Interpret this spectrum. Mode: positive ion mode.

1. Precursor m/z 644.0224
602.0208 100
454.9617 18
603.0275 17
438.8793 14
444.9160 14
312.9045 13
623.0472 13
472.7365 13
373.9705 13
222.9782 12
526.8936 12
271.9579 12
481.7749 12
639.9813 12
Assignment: Reads as inorganic or metal-containing ion. Confidence 0.65. RT = 1.9 min

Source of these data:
Acquired on: maXis
Run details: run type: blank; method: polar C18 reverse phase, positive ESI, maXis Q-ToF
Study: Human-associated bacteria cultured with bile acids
